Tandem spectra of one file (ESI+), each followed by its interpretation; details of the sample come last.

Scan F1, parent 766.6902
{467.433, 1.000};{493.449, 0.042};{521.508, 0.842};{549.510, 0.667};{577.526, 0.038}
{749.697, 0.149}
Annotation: Ion formula C47H92NO6+; adduct and structure open. A better scan would help confirm this. (p = 0.94). Elutes at 26.6 min.

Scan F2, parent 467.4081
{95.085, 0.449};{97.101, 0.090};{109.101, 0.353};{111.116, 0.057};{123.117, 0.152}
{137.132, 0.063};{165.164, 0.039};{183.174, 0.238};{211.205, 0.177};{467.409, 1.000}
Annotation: Best ion formula, uncertain: C29H55O4+. (p = 0.66). Elutes at 26.7 min.
Fragment ions: m/z 95.085 C7H11+; m/z 97.101 C7H13+; m/z 109.101 C8H13+; m/z 111.116 C8H15+; m/z 123.117 C9H15+; m/z 137.132 C10H17+; m/z 165.164 C12H21+; m/z 183.174 C12H23O+; m/z 211.205 C14H27O+; m/z 467.409 C29H55O4+ precursor

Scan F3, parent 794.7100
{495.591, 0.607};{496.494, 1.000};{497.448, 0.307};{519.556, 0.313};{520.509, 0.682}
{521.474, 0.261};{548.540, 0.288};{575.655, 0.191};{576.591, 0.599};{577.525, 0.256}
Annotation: Best ion formula, uncertain: C49H94NO6+. The selected precursor is its M+2 isotope peak. Elutes at 26.7 min.

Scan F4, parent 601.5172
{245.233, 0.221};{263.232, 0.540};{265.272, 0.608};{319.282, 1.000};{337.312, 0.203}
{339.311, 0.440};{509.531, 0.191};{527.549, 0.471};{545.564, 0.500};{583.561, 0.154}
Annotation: Best ion formula, uncertain: C39H69O4+. Elutes at 26.8 min.

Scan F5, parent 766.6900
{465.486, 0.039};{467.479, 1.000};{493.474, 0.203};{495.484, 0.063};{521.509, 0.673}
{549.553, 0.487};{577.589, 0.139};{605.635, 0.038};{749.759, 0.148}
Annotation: Best ion formula, uncertain: C47H92NO6+. A better scan would help confirm this. Elutes at 26.8 min.

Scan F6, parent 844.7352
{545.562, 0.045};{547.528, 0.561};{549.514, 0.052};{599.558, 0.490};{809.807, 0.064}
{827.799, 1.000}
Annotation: Best ion formula, uncertain: C53H98NO6+. A better scan would help confirm this. Elutes at 26.8 min.

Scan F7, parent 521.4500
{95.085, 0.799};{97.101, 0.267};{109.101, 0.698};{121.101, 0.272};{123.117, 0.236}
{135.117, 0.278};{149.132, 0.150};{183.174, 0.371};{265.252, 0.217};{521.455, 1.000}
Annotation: Fragments with one fitting formula: 149.132 C11H17+, 135.117 C10H15+, 123.117 C9H15+, 121.101 C9H13+, 109.101 C8H13+, 97.101 C7H13+, 95.085 C7H11+. Formula candidates: C28H61N2O6+ (score 0.09, explains 95%). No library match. Elutes at 26.8 min.

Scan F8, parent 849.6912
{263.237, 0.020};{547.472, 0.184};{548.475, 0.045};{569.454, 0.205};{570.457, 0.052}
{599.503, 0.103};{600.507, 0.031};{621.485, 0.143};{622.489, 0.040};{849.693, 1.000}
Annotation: Best ion formula, uncertain: C53H94NaO6+. Elutes at 26.8 min.
Fragment ions: m/z 263.237 C18H31O+; m/z 547.472 C35H63O4+; m/z 599.503 C39H67O4+; m/z 621.485 C39H66NaO4+; m/z 849.693 C53H94NaO6+ precursor

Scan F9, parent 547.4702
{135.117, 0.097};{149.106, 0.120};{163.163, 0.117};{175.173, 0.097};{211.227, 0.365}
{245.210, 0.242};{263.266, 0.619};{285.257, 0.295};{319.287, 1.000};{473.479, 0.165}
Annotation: Ion formula C35H63O4+; adduct and structure open. A better scan would help confirm this. Elutes at 26.8 min.

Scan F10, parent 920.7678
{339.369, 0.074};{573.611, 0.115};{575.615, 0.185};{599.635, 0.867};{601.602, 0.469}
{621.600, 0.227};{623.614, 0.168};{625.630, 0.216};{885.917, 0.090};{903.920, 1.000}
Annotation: Best ion formula, uncertain: C59H102NO6+. Elutes at 26.9 min.

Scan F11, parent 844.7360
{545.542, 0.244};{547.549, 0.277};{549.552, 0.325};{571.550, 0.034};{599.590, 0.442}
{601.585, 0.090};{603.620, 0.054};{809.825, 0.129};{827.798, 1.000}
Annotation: Best ion formula, uncertain: C53H98NO6+. Elutes at 26.9 min.

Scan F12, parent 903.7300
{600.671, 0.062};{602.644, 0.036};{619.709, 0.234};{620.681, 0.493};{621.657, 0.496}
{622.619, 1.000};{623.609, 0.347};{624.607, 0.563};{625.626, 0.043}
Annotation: Best ion formula, uncertain: C57H98NaO6+. The selected precursor is its M+2 isotope peak. Elutes at 27.0 min.

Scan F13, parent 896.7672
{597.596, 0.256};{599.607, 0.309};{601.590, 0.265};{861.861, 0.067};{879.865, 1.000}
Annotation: Best ion formula, uncertain: C57H102NO6+. Some main peaks are unassigned, so the spectrum may be mixed. Elutes at 27.0 min.

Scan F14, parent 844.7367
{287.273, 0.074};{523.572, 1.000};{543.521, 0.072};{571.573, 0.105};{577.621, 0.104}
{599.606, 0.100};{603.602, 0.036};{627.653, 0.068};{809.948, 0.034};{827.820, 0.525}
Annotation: Best ion formula, uncertain: C53H98NO6+. Elutes at 27.1 min.

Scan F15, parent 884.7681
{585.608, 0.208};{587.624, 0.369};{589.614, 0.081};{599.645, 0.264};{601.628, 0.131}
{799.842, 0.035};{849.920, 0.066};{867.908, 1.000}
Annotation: Best ion formula, uncertain: C56H102NO6+. Some main peaks are unassigned, so the spectrum may be mixed. Elutes at 27.2 min.

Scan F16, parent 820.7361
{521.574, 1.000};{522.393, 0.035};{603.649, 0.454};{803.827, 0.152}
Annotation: Ion formula C51H98NO6+; adduct and structure open. A better scan would help confirm this. Elutes at 27.2 min.

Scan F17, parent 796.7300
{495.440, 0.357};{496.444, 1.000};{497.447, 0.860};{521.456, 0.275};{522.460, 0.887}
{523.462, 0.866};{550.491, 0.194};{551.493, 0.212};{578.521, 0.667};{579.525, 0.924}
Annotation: No formula scored well. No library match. Elutes at 27.2 min.

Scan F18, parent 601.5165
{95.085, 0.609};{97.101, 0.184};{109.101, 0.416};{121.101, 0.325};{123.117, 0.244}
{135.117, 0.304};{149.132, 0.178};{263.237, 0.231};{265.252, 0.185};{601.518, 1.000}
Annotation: Ion C39H69O4+, likely [M+H-H2O]+ of C39H70O5; structure open. (p = 0.85). Elutes at 27.3 min.
Fragment ions: m/z 95.085 C7H11+; m/z 97.101 C7H13+; m/z 109.101 C8H13+; m/z 121.101 C9H13+; m/z 123.117 C9H15+; m/z 135.117 C10H15+; m/z 149.132 C11H17+; m/z 263.237 C18H31O+; m/z 265.252 C18H33O+; m/z 601.518 C39H69O4+ precursor

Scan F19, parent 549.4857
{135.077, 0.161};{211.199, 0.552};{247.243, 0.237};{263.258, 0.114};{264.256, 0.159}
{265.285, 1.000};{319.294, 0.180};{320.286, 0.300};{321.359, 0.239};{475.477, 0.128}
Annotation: Ion formula C35H65O4+; adduct and structure open. A better scan would help confirm this. Elutes at 27.3 min.

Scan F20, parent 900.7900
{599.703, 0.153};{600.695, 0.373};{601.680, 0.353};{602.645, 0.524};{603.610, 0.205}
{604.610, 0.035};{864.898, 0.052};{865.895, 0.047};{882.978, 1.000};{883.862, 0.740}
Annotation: Best ion formula, uncertain: C57H104NO6+. The selected precursor is its M+2 isotope peak. Elutes at 27.3 min.

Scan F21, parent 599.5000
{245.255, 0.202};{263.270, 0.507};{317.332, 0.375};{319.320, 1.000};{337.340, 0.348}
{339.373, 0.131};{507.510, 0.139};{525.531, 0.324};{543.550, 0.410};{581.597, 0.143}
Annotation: Best ion formula, uncertain: C39H67O4+. A better scan would help confirm this. Elutes at 27.4 min.

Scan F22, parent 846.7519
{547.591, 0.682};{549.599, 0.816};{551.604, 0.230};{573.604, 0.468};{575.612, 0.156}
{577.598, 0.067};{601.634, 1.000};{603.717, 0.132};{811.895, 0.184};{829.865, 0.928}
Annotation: Ion formula C53H100NO6+; adduct and structure open. A better scan would help confirm this. Elutes at 27.4 min.

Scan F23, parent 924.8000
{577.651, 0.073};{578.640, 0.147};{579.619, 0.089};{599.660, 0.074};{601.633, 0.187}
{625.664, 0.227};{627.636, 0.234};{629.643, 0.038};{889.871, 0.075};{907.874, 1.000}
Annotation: Best ion formula, uncertain: C59H106NO6+. Some main peaks are unassigned, so the spectrum may be mixed. Elutes at 27.4 min.

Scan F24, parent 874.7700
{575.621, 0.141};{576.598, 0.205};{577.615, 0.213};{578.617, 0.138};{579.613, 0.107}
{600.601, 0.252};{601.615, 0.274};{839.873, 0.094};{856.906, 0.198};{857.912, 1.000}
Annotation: Best ion formula, uncertain: C55H102NO6+. The selected precursor is its M+2 isotope peak. Elutes at 27.5 min.

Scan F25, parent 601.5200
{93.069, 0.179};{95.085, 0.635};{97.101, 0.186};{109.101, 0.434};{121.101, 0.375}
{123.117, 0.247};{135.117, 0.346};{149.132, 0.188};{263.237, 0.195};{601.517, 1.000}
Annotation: Ion C39H69O4+, likely [M+H-H2O]+ of C39H70O5; structure open. (p = 0.85). Elutes at 27.5 min.
Fragment ions: m/z 93.069 C7H9+; m/z 95.085 C7H11+; m/z 97.101 C7H13+; m/z 109.101 C8H13+; m/z 121.101 C9H13+; m/z 123.117 C9H15+; m/z 135.117 C10H15+; m/z 149.132 C11H17+; m/z 263.237 C18H31O+; m/z 601.517 C39H69O4+ precursor

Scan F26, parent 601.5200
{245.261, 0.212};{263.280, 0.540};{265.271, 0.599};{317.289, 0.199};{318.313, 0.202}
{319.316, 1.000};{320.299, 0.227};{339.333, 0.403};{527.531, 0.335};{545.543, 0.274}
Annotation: Best ion formula, uncertain: C39H69O4+. A better scan would help confirm this. Elutes at 27.5 min.

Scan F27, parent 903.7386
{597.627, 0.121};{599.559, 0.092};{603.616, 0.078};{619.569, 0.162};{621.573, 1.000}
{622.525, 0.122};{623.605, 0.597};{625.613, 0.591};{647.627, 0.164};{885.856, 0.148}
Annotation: Best ion formula, uncertain: C57H100NaO6+. A better scan would help confirm this. Elutes at 27.5 min.

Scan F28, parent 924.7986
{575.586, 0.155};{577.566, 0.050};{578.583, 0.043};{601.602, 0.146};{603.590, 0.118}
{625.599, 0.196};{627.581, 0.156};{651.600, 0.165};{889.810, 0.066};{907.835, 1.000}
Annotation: Ion formula C59H106NO6+; adduct and structure open. A better scan would help confirm this. Some main peaks are unassigned, so the spectrum may be mixed. Elutes at 27.6 min.

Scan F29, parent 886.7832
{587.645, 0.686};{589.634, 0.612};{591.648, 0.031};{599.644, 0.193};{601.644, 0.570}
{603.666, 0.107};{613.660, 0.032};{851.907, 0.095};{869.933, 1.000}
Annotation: Best ion formula, uncertain: C56H104NO6+. Elutes at 27.6 min.

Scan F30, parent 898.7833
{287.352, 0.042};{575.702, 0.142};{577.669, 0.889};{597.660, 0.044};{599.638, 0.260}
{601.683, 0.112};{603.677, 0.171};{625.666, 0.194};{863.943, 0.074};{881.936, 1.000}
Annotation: Best ion formula, uncertain: C57H104NO6+. Elutes at 27.6 min.

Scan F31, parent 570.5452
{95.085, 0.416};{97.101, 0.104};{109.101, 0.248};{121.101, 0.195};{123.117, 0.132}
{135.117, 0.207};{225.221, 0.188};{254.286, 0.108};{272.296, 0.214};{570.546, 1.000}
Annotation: Best ion formula, uncertain: C35H72NO4+. A better scan would help confirm this. (p = 0.60). Elutes at 27.7 min.
Fragment ions: m/z 95.085 C7H11+; m/z 97.101 C7H13+; m/z 109.101 C8H13+; m/z 121.101 C9H13+; m/z 123.117 C9H15+; m/z 135.117 C10H15+; m/z 225.221 C15H29O+; m/z 570.546 C35H72NO4+ precursor

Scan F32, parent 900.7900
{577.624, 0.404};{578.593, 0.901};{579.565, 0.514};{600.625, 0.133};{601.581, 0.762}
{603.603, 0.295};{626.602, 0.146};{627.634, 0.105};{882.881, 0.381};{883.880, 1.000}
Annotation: Best ion formula, uncertain: C57H104NO6+. The selected precursor is its M+2 isotope peak. Elutes at 27.7 min.

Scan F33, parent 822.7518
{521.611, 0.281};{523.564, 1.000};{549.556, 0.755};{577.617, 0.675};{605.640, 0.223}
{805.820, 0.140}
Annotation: Best ion formula, uncertain: C51H100NO6+. A better scan would help confirm this. Elutes at 27.7 min.

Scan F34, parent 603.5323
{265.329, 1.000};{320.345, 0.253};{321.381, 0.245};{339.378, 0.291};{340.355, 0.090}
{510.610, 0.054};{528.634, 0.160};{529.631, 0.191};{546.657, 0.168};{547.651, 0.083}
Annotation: Ion formula C39H71O4+; adduct and structure open. A better scan would help confirm this. Elutes at 27.8 min.

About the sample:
Species: Homo sapiens
MS platform: LTQ Velos ETD
Material: blood plasma
Method: LC-MS/MS lipidomics, positive mode
Study: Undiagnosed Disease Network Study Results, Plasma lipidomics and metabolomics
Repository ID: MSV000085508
